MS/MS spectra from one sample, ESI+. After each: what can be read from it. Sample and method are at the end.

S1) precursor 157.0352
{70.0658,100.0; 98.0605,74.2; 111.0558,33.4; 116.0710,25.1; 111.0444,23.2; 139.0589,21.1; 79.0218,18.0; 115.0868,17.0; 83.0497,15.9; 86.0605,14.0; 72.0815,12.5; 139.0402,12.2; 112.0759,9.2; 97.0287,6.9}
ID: Low-mass fragments fit 86.0605 C4H8NO+. Retention 270 s.

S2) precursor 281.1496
{136.0758,100.0 C8H10NO+; 72.0815,69.8 C4H10N+; 281.1497,20.0 C14H21N2O4+ (precursor); 119.0493,9.8 C8H7O+; 182.0812,9.8 C9H12NO3+ (loss of C5H9NO); 91.0548,8.4 C7H7+; 165.0550,4.6 C9H9O3+}
ID: Tentatively Val-Tyr, CC(C)C(N)C(=O)NC(Cc1ccc(O)cc1)C(=O)O or a related isomer (C14H20N2O4, [M+H]+). Likely class: Carboxylic acids and derivatives. Retention 271 s.
Possible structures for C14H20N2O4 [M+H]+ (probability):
- Val-Tyr, CC(C)C(N)C(=O)NC(Cc1ccc(O)cc1)C(=O)O: 22%
- Tyrosyl-Valine, CC(C)C(NC(=O)C(N)Cc1ccc(O)cc1)C(=O)O: 5%
- other: 73%

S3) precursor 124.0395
{124.0395,100.0 C6H6NO2+ (precursor); 112.0396,26.6; 96.0813,11.5; 96.0449,11.0 C5H6NO+ (loss of CO); 80.0500,2.8 C5H6N+ (loss of CO2); 81.0704,1.4; 82.0657,1.4; 79.0551,1.3}
ID: C6H6NO2+; most likely C6H5NO2 as [M+H]+. No structure assigned. Retention 276 s.

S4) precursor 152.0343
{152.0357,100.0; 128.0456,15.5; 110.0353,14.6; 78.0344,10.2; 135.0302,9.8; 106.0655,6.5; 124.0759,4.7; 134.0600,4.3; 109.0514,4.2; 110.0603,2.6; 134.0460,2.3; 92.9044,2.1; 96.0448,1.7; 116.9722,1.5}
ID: Precursor loses C2H2O3 to 78.0344. Low-mass fragments fit 135.0302 C5H3N4O+, 110.0353 C4H4N3O+, 96.0448 C5H6NO+, 78.0344 C5H4N+. Retention 276 s.

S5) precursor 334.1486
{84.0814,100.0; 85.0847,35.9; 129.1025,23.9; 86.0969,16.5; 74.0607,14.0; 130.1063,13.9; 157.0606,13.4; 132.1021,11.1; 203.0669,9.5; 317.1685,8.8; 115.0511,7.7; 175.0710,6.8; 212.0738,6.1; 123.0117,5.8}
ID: Low-mass fragments fit 157.0606 C6H9N2O3+, 132.1021 C6H14NO2+, 129.1025 C6H13N2O+, 86.0969 C5H12N+, 84.0814 C5H10N+, 74.0607 C3H8NO+. Retention 278 s.

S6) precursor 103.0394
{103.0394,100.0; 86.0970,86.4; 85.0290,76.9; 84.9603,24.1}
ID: Precursor loses H2O to 85.0290. Low-mass fragments fit 85.0290 C4H5O2+. Retention 280 s.

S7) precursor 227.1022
{70.0658,100.0 C4H8N+; 185.0921,80.4 C8H13N2O3+ (loss of C2H2O); 227.1029,73.1 C10H15N2O4+ (precursor); 210.0954,67.9; 82.0657,66.9 C5H8N+; 141.1022,40.4 C7H13N2O+ (loss of C3H2O3); 98.0605,30.4 C5H8NO+; 112.0760,28.3 C6H10NO+; 182.1011,24.3; 114.0551,18.4 C5H8NO2+; 123.0918,18.1 C7H11N2+; 97.0766,13.9 C5H9N2+; 181.0978,13.6 C9H13N2O2+ (loss of CH2O2); 181.1335,12.5}
ID: C10H15N2O4+; most likely C10H14N2O4 as [M+H]+. No structure assigned. Retention 282 s.

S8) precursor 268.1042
{136.0619,100.0 C5H6N5+; 152.0568,15.2 C5H6N5O+; 268.1030,14.2 C10H14N5O4+ (precursor)}
ID: [M+H]+ of C10H13N5O4; probably Adenosine, Nc1ncnc2c1ncn2C1OC(CO)C(O)C1O or a near isomer. Retention 283 s.
Possible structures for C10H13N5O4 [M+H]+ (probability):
- Adenosine, Nc1ncnc2c1ncn2C1OC(CO)C(O)C1O: 40%
- other: 60%

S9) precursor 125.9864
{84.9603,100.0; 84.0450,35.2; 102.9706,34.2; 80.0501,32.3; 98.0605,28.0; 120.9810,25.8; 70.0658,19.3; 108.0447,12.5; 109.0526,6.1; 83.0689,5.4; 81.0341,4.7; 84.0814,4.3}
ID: Probably not a sample metabolite as such: calcium adduct ion, CaC3H4NO2+. Retention 283 s.

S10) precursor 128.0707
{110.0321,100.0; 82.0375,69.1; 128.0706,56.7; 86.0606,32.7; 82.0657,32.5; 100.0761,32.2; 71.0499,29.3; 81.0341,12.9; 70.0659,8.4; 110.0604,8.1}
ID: Composition C6H10NO2+; not identified further. Retention 284 s.

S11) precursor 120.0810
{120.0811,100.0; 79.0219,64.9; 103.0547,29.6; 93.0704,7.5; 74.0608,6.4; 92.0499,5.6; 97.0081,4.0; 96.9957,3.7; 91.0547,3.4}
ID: Composition C8H10N+; not identified further. Retention 285 s.

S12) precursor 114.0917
{72.0815,100.0 C4H10N+ (loss of C2H2O); 114.0916,49.6 C6H12NO+ (precursor); 91.0579,28.3; 73.0475,6.0; 86.0606,4.5 C4H8NO+ (loss of C2H4)}
ID: C6H12NO+; most likely C6H11NO as [M+H]+. No structure assigned. Retention 289 s.

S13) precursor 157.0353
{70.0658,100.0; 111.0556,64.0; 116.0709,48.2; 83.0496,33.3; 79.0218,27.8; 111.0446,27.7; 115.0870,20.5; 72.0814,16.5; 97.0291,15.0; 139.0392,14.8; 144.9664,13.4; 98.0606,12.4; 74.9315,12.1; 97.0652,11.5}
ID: No annotation. Retention 294 s.

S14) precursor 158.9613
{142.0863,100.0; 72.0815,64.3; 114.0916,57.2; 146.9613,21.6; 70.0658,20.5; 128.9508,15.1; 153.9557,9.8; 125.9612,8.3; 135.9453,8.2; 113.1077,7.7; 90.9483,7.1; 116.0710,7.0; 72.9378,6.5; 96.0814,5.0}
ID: Probably not a sample metabolite as such: iron adduct ion, FeC3H5NO3+. Retention 295 s.

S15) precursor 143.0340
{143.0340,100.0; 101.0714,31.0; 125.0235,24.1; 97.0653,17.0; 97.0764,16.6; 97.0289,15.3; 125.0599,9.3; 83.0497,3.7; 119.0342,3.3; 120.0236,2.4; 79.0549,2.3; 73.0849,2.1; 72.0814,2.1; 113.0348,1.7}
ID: Ion formula probably C6H7O4+. Retention 302 s.

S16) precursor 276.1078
{138.0550,100.0 C7H8NO2+; 259.1443,26.3; 144.0657,20.8 C6H10NO3+; 126.0551,16.5 C6H8NO2+; 168.0655,15.8 C8H10NO3+; 91.0548,10.7 C7H7+; 84.0813,10.0 C5H10N+; 186.0763,9.8 C8H12NO4+ (loss of C3H6O3); 276.1083,9.3 C11H18NO7+ (precursor); 96.0449,8.8 C5H6NO+; 120.0811,8.2 C8H10N+; 84.0450,7.5 C4H6NO+; 98.0605,7.5 C5H8NO+; 175.0869,7.5}
ID: [M+H-H2O]+ of C11H19NO8; probably N-Acetylmuramic Acid, CC(=O)NC1C(O)OC(CO)C(O)C1OC(C)C(=O)O or a near isomer. Likely class: Organooxygen compounds. Retention 305 s.
Possible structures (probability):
- N-Acetylmuramic Acid, CC(=O)NC1C(O)OC(CO)C(O)C1OC(C)C(=O)O as [M+H-H2O]+: 37%
- CC(O)=NC1C2OCC(O2)C(O)C1OC(C)C(=O)O as [M+H]+: 13%
- other: 50%

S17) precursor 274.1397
{138.0550,100.0 C7H8NO2+; 259.1440,24.3; 144.0655,21.8 C6H10NO3+; 126.0552,18.2 C6H8NO2+; 168.0655,14.9 C8H10NO3+; 96.0448,10.9 C5H6NO+; 186.0761,10.1 C8H12NO4+ (loss of C3H8N2O); 98.0606,9.5 C5H8NO+; 84.0813,9.4 C5H10N+; 120.0809,9.0 C8H10N+; 91.0547,9.0 C7H7+; 84.0450,6.8 C4H6NO+; 175.0865,6.0 C10H11N2O+ (loss of CH9NO4); 231.1491,4.4}
ID: C11H20N3O5+; most likely C11H19N3O5 as [M+H]+. No structure assigned. A better scan would help confirm this. Retention 306 s.
Possible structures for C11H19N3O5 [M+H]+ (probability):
- CNC(=O)CCC(NC(=O)CCNC(C)=O)C(=O)O (in silico): 12%
- CC(=O)NC(C)C(=O)NC(C)C(=O)NC(C)C(=O)O: 10%
- other: 78%

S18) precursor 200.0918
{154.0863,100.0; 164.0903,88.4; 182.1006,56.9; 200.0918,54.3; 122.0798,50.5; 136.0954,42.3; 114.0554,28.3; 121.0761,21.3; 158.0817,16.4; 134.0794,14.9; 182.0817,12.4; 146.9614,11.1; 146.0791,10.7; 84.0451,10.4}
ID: C9H14NO4+; most likely C9H13NO4 as [M+H]+. No structure assigned. Retention 310 s.

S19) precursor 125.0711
{82.0657,100.0 C5H8N+ (loss of HNCO); 125.0712,25.8 C6H9N2O+ (precursor); 97.0289,22.3; 108.0448,7.9 C6H6NO+ (loss of NH3); 97.0653,6.0; 79.0548,5.6; 113.0430,4.0}
ID: C6H9N2O+; most likely C6H8N2O as [M+H]+. No structure assigned. Retention 315 s.

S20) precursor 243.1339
{120.0446,100.0 C7H6NO+; 106.0866,76.4 C4H12NO2+; 138.0550,66.1 C7H8NO2+; 110.0603,25.6 C6H8NO+; 243.1334,25.4 C11H19N2O4+ (precursor); 88.0762,22.9 C4H10NO+; 84.0814,16.7 C5H10N+; 71.0498,13.5 C4H7O+; 70.0659,9.4 C4H8N+; 82.0660,6.1 C5H8N+; 86.0972,5.6 C5H12N+; 72.0816,5.1 C4H10N+}
ID: C11H19N2O4+; most likely C11H18N2O4 as [M+H]+. No structure assigned. Retention 317 s.

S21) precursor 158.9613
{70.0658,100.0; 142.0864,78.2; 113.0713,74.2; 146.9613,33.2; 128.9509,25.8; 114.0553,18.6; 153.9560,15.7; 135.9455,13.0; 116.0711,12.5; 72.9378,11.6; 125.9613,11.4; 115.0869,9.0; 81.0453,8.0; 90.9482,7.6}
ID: Probably not a sample metabolite as such: iron adduct ion, FeC3H5NO3+. Retention 319 s.

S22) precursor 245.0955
{70.0658,100.0 C4H8N+; 112.0760,35.4 C6H10NO+; 116.0708,25.2 C5H10NO2+; 181.0970,18.5 C9H13N2O2+ (loss of CH4OS); 114.0552,15.4 C5H8NO2+; 203.1025,12.3; 88.0398,9.4 C3H6NO2+; 82.0657,6.3 C5H8N+; 86.0605,5.3 C4H8NO+; 74.0606,5.3 C3H8NO+}
ID: Ion formula probably C10H17N2O3S+. Likely class: Carboxylic acids and derivatives. Retention 324 s.
Possible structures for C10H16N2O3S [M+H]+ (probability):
- Cyclo(L-Pro-OMet), C[S+]([O-])CCC1NC(=O)C2CCCN2C1=O: 13%
- other: 87%

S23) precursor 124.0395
{124.0395,100.0 C6H6NO2+ (precursor); 112.0396,32.9; 96.0449,10.1 C5H6NO+ (loss of CO); 96.0812,2.3; 80.0501,1.9 C5H6N+ (loss of CO2)}
ID: C6H6NO2+; most likely C6H5NO2 as [M+H]+. No structure assigned. Retention 324 s.

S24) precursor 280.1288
{220.0604,100.0 C11H10NO4+ (loss of C2H8N2); 200.0706,68.0 C12H10NO2+ (loss of CH8N2O2); 150.0775,67.3; 219.0568,47.0; 246.0763,46.8; 120.0811,40.6 C8H10N+; 175.0866,35.8 C10H11N2O+; 91.0546,26.6 C7H7+; 87.0558,26.3 C3H7N2O+; 221.0919,23.3 C11H13N2O3+ (loss of C2H5NO); 166.0865,20.9 C9H12NO2+; 263.1031,18.3 C13H15N2O4+ (loss of NH3); 172.0760,16.0 C11H10NO+; 182.0607,10.5 C12H8NO+ (loss of CH10N2O3)}
ID: [M+H]+ of C13H17N3O4; probably asparaginyl-phenylalanine, NC(=O)CC(N)C(=O)NC(Cc1ccccc1)C(=O)O or a near isomer. Likely class: Carboxylic acids and derivatives. Retention 331 s.
Possible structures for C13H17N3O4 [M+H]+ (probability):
- asparaginyl-phenylalanine, NC(=O)CC(N)C(=O)NC(Cc1ccccc1)C(=O)O: 88%
- other: 12%

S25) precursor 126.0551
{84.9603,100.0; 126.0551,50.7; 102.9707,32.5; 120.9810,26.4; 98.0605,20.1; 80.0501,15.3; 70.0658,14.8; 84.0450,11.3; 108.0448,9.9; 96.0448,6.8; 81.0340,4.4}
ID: C6H8NO2+; most likely C6H7NO2 as [M+H]+. No structure assigned. Some main peaks are unassigned, so the spectrum may be mixed. Retention 332 s.

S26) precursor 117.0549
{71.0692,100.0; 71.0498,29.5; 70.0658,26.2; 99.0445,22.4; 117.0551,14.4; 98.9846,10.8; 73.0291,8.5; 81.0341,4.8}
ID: Precursor loses H2O to 99.0445, CH2O2 to 71.0498. Low-mass fragments fit 99.0445 C5H7O2+, 73.0291 C3H5O2+, 71.0498 C4H7O+. Retention 332 s.

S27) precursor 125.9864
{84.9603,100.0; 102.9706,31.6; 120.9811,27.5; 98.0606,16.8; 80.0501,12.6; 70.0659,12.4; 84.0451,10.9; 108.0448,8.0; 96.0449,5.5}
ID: Probably not a sample metabolite as such: calcium adduct ion, CaC3H4NO2+. Retention 333 s.

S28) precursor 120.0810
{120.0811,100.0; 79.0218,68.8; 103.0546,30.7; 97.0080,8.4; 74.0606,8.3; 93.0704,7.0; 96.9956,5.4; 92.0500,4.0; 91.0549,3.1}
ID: Composition C8H10N+; not identified further. Possibly formed in the source. Retention 337 s.

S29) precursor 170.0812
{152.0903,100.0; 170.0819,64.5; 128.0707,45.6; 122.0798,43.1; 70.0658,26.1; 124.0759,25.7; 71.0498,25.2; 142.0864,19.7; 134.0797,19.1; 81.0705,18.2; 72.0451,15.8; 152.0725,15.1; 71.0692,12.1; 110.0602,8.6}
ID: Composition C8H12NO3+; not identified further. Retention 340 s.

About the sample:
Run type: blank
Project: Streptomyces clavuligerus Lab
Repository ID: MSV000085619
